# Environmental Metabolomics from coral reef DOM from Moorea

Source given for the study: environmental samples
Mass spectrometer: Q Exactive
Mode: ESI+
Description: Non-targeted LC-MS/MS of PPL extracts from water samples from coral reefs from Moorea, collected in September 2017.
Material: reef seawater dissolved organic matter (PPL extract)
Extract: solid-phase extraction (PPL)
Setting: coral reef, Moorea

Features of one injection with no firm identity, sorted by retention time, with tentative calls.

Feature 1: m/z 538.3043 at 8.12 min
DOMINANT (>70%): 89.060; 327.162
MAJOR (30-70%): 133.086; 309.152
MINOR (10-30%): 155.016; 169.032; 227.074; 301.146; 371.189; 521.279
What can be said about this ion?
Mass differences fit NH3 to 521.279. Fragments with one fitting formula: 133.086 C6H13O3+, 89.060 C4H9O2+. Commonly read as 133.086 (polyethylene glycol unit), 89.060 (polyethylene glycol unit), though other structures fit. Formula: undetermined. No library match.

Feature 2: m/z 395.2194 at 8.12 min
DOMINANT (>70%): 291.195 [C18H27O3+]
MAJOR (30-70%): 81.070 [C6H9+]; 109.065 [C7H9O+]; 123.080 [C8H11O+]; 149.096 [C10H13O+]; 273.185 [C18H25O2+]; 305.211 [C19H29O3+ (H7ClO3 lost)]
MINOR (10-30%): 93.070 [C7H9+]; 107.086 [C8H11+]; 121.101 [C9H13+]
What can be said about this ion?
Tentative composition C19H36ClO6+. Another ion of the same compound would help confirm this.

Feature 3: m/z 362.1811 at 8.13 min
DOMINANT (>70%): 155.070 [C8H11O3+]; 261.068
MINOR (10-30%): 87.044 [C4H7O2+]; 143.070 [C7H11O3+]; 173.081 [C8H13O4+]; 241.106; 259.117 [C12H19O6+]; 317.130; 345.155 [C16H25O8+ (NH3 lost)]
TRACE (<10%): 153.010
What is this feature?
Ion C16H28NO8+, likely [M+NH4]+ of C16H24O8; structure open. This scan alone may not settle the call.
Ranked candidates for C16H24O8 [M+NH4]+: 24% CC1CC(=O)OC(C)CC(=O)OC(C)CC(=O)OC(C)CC(=O)O1; 76% other

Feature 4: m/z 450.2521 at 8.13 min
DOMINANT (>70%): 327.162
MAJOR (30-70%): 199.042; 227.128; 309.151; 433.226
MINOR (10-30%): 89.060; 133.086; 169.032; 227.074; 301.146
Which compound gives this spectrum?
Mass differences fit NH3 to 433.226. Fragments with one fitting formula: 133.086 C6H13O3+, 89.060 C4H9O2+. Commonly read as 89.060 (polyethylene glycol unit), though other structures fit. Formula: undetermined. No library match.

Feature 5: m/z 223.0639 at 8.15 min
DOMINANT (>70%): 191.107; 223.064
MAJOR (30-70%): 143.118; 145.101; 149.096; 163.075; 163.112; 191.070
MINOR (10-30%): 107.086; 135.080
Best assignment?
Fragments with one fitting formula: 135.080 C9H11O+, 107.086 C8H11+. Formula: undetermined. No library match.

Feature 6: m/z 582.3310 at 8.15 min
DOMINANT (>70%): 89.060 [C4H9O2+]; 133.086 [C6H13O3+]; 327.162
MAJOR (30-70%): 309.152 [C17H25O3S+]
MINOR (10-30%): 169.032 [C8H9O2S+]; 177.112 [C8H17O4+]; 227.074 [C11H15O3S+]; 371.190; 415.215; 565.305 [C27H49O10S+ (NH3 lost)]
Which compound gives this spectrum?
Tentative composition C27H52NO10S+.

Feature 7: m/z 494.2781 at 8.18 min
DOMINANT (>70%): 89.060 [C4H9O2+]; 327.162
MAJOR (30-70%): 133.086 [C6H13O3+]; 213.058 [C10H13O3S+]; 309.151
MINOR (10-30%): 183.048 [C9H11O2S+]; 271.154 [C14H23O5+]; 301.147 [C15H25O4S+]; 371.190; 477.257
What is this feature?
Tentative composition C23H44NO8S+.

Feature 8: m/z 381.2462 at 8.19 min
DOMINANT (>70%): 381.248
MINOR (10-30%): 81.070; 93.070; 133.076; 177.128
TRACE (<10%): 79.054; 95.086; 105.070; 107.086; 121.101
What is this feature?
Fragments with one fitting formula: 133.076 C8H9N2+, 121.101 C9H13+, 107.086 C8H11+, 105.070 C8H9+, 95.086 C7H11+, 93.070 C7H9+, 81.070 C6H9+, 79.054 C6H7+. Formula: undetermined. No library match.

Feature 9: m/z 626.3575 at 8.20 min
DOMINANT (>70%): 89.060 [C4H9O2+]; 133.086 [C6H13O3+]; 327.162 [C17H27O4S+]
MAJOR (30-70%): 199.042 [C9H11O3S+]; 309.152 [C17H25O3S+]
MINOR (10-30%): 177.112 [C8H17O4+]; 227.074 [C11H15O3S+]; 371.189; 415.215; 609.332 [C29H53O11S+ (NH3 lost)]
Which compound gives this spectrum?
Tentative composition C29H56NO11S+. This spectrum alone may not be enough to confirm it.
Ranked candidates for C29H52O11S [M+NH4]+: 20% CCCCCCCCCc1ccc(OCCOCCOCCOCCOCCOCCOCCOS(=O)(=O)O)cc1; 3% CCCCCCC(C)(C)c1ccc(OCCOCCOCCOCCOCCOCCOCCOS(=O)(=O)O)cc1 (in silico); 77% other

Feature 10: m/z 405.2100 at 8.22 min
DOMINANT (>70%): 201.112 [C10H17O4+]
MAJOR (30-70%): 111.044 [C6H7O2+]; 181.077; 245.138 [C12H21O5+]
MINOR (10-30%): 125.096 [C8H13O+]; 129.055 [C6H9O3+]; 145.101 [C11H13+]; 149.096 [C10H13O+]; 295.134; 359.180
Annotation?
Ion C19H33O9+, likely [M+H]+ of C19H32O9; structure open. This scan alone may not settle the call.

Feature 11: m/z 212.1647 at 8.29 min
DOMINANT (>70%): 166.159 [C11H20N+ (CH2O2 lost)]; 180.110; 212.165 [C12H22NO2+ (precursor)]
MAJOR (30-70%): 81.070 [C6H9+]; 83.086 [C6H11+]; 93.070 [C7H9+]; 107.086 [C8H11+]; 135.117 [C10H15+ (C2H7NO2 lost)]; 149.133 [C11H17+ (CH5NO2 lost)]; 153.128 [C10H17O+ (C2H5NO lost)]
Which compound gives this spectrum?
Composition C12H22NO2+; not identified further.
Ranked candidates: 16% azacyclotridecane-2,13-dione, O=C1CCCCCCCCCCC(=O)N1 as [M+H]+; 9% 12-amino-12-oxododecanoic acid, NC(=O)CCCCCCCCCCC(=O)O as [M+H-H2O]+ (in silico); 75% other

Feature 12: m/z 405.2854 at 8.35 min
DOMINANT (>70%): 277.216 [C18H29O2+]
MAJOR (30-70%): 165.128 [C11H17O+]; 295.227 [C18H31O3+]
MINOR (10-30%): 81.070 [C6H9+]; 95.086 [C7H11+]; 113.096 [C7H13O+]; 121.101 [C9H13+]; 139.112 [C9H15O+]; 351.254 [C21H35O4+ (3 H2O lost)]; 369.264 [C21H37O5+ (2 H2O lost)]
Annotation?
A weak lead: MG 18:1;O3, C21H40O7, [M+H]+.

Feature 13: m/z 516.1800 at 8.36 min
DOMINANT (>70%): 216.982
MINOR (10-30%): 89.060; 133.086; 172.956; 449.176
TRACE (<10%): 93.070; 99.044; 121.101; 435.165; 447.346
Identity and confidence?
Fragments with one fitting formula: 133.086 C6H13O3+, 121.101 C9H13+, 99.044 C5H7O2+, 93.070 C7H9+, 89.060 C4H9O2+. Commonly read as 89.060 (polyethylene glycol unit), though other structures fit. Formula: undetermined. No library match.

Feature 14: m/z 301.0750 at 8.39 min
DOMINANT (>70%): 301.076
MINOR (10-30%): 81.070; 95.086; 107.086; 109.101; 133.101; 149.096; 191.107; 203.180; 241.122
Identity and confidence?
Tentative composition C18H15NaOP+. Another ion of the same compound would help confirm this.

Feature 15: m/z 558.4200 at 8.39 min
DOMINANT (>70%): 117.091 [C6H13O2+]
MAJOR (30-70%): 89.060 [C4H9O2+]; 175.133 [C9H19O3+]; 279.093; 280.097
MINOR (10-30%): 115.075 [C6H11O2+]; 133.086 [C6H13O3+]; 139.112 [C9H15O+]; 183.138 [C11H19O2+]; 233.175 [C12H25O4+]
What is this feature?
Tentatively PPG (9), CC(O)COC(C)COC(C)COC(C)COC(C)COC(C)COC(C)COC(C)COC(C)CO or a related isomer (C27H56O10, [M+NH4]+).
Ranked candidates for C27H56O10 [M+NH4]+: 37% PPG (9), CC(O)COC(C)COC(C)COC(C)COC(C)COC(C)COC(C)COC(C)COC(C)CO; 63% other

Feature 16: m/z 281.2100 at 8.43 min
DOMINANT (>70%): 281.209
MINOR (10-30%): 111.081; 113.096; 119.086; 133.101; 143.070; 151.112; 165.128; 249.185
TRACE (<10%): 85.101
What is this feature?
Mass differences fit CH4O to 249.185. Fragments with one fitting formula: 165.128 C11H17O+, 151.112 C10H15O+, 143.070 C7H11O3+, 133.101 C10H13+, 119.086 C9H11+, 113.096 C7H13O+, 111.081 C7H11O+, 85.101 C6H13+. Candidate ion formulas, none certain: C17H29O3+, score 0.34. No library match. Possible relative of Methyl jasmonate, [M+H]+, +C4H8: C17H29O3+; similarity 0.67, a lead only.

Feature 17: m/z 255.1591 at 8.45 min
DOMINANT (>70%): 195.138 [C12H19O2+ (C2H4O2 lost)]
MINOR (10-30%): 88.022; 109.101 [C8H13+]; 139.075 [C8H11O2+]; 149.133 [C11H17+]; 151.148 [C11H19+]
TRACE (<10%): 95.086 [C7H11+]; 137.096 [C9H13O+]; 167.143 [C11H19O+ (C3H4O3 lost)]; 255.160 [C14H23O4+ (precursor)]
Which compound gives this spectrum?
Ion C14H23O4+, likely [M+H]+ of C14H22O4; structure open.

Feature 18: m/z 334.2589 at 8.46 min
DOMINANT (>70%): 113.096 [C7H13O+]; 249.185 [C16H25O2+ (CH11NO3 lost)]; 281.211 [C17H29O3+ (2 H2O + NH3 lost)]
MAJOR (30-70%): 85.101 [C6H13+]; 95.086 [C7H11+]; 107.086 [C8H11+]; 119.086 [C9H11+]; 133.101 [C10H13+]; 203.180 [C15H23+]; 317.175
What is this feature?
Ion C17H36NO5+, likely [M+NH4]+ of C17H32O5; structure open.

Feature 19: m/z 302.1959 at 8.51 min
DOMINANT (>70%): 176.092 [C7H14NO4+]
MAJOR (30-70%): 116.071 [C5H10NO2+]; 144.066 [C6H10NO3+]; 158.081 [C7H12NO3+]
MINOR (10-30%): 84.045 [C4H6NO+]; 98.060 [C5H8NO+]; 99.117 [C7H15+]; 270.170 [C14H24NO4+ (CH4O lost)]; 302.195 [C15H28NO5+ (precursor)]
TRACE (<10%): 159.065 [C7H11O4+]
Annotation?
[M+H]+ of C15H27NO5; probably Glu-C10:0, CCCCCCCCCC(=O)NC(CCC(=O)O)C(=O)O or a near isomer. Likely class: Carboxylic acids and derivatives.

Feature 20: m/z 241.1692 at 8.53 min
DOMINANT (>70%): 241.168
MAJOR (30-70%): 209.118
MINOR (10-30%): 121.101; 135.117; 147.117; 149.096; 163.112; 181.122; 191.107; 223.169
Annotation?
Fragments with one fitting formula: 147.117 C11H15+, 135.117 C10H15+, 121.101 C9H13+. Formula: undetermined. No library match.

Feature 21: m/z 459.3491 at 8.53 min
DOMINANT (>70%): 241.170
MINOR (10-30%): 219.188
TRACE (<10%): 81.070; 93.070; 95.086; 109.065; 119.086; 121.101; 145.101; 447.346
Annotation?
Fragments with one fitting formula: 145.101 C11H13+, 121.101 C9H13+, 119.086 C9H11+, 109.065 C7H9O+, 95.086 C7H11+, 93.070 C7H9+, 81.070 C6H9+. Formula: undetermined. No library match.

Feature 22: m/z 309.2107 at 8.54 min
DOMINANT (>70%): 227.133 [C10H19N4S+ (C6H10 lost)]; 309.211 [C16H29N4S+ (precursor)]
MAJOR (30-70%): 145.054 [C4H9N4S+]
TRACE (<10%): 83.086; 157.080
What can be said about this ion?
Tentative composition C16H29N4S+.
Ranked candidates for C16H28N4S [M+H]+: 14% CN(C)c1nsc(N(C2CCCCC2)C2CCCCC2)n1 (in silico); 86% other

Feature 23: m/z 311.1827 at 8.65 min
DOMINANT (>70%): 311.183 [C15H28NaO5+ (precursor)]
MINOR (10-30%): 229.148
TRACE (<10%): 145.101 [C11H13+]; 149.073; 149.096 [C10H13O+]; 153.055 [C8H9O3+]; 191.107 [C12H15O2+]; 219.102; 251.127; 279.123
Identity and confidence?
Ion C15H28NaO5+, likely [M+Na]+ of C15H28O5; structure open. Another ion of the same compound would help confirm this.

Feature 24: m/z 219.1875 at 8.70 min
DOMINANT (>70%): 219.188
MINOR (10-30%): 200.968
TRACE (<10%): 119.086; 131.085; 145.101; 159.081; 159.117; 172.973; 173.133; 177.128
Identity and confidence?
Fragments with one fitting formula: 173.133 C13H17+, 159.117 C12H15+, 131.085 C10H11+. Formula: undetermined. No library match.

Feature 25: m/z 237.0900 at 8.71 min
DOMINANT (>70%): 111.044 [C6H7O2+]; 115.075 [C6H11O2+]; 129.055 [C6H9O3+]
MAJOR (30-70%): 143.070 [C7H11O3+ (C3H7ClO lost)]; 161.081 [C7H13O4+ (C3H5Cl lost)]
MINOR (10-30%): 83.049 [C5H7O+]; 101.060 [C5H9O2+]
TRACE (<10%): 97.065 [C6H9O+]; 147.065 [C6H11O4+ (C4H7Cl lost)]; 223.074 [C9H16ClO4+ (CH2 lost)]
What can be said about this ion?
Tentative composition C10H18ClO4+.

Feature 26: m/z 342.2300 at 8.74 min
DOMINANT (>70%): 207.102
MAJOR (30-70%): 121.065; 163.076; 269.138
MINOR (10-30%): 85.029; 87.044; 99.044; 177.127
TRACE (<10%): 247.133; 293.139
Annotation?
Fragments with one fitting formula: 121.065 C8H9O+, 99.044 C5H7O2+, 87.044 C4H7O2+, 85.029 C4H5O2+. Formula: undetermined. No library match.

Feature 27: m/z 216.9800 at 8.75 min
DOMINANT (>70%): 198.971 [C9H5Cl2O+ (H2O lost)]; 216.982 [C9H7Cl2O2+ (precursor)]
MINOR (10-30%): 170.976 [C8H5Cl2+ (CH2O2 lost)]
TRACE (<10%): 136.007; 157.102; 161.060; 175.112
What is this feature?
Ion C9H7Cl2O2+, likely [M+H]+ of C9H6Cl2O2; structure open.

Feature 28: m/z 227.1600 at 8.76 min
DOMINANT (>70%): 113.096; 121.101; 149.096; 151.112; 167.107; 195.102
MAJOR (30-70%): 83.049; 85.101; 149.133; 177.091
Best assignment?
Fragments with one fitting formula: 85.101 C6H13+. Formula: undetermined. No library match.

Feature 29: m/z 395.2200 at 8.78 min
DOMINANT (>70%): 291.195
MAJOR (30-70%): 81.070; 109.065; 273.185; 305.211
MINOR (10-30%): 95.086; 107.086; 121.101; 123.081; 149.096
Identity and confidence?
Fragments with one fitting formula: 149.096 C10H13O+, 123.081 C8H11O+, 121.101 C9H13+, 109.065 C7H9O+, 107.086 C8H11+, 95.086 C7H11+, 81.070 C6H9+. Formula: undetermined. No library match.

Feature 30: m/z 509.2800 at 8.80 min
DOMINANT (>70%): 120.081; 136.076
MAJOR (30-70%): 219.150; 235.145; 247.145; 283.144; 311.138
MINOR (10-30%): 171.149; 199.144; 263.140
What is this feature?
Fragments with one fitting formula: 171.149 C9H19N2O+, 136.076 C8H10NO+, 120.081 C8H10N+. Commonly read as 136.076 (tyrosine immonium), 120.081 (phenylalanine immonium), though other structures fit. Candidate ion formulas, none certain: C33H37N2O3+, score 0.35; C25H41N4O5S+, score 0.09. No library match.
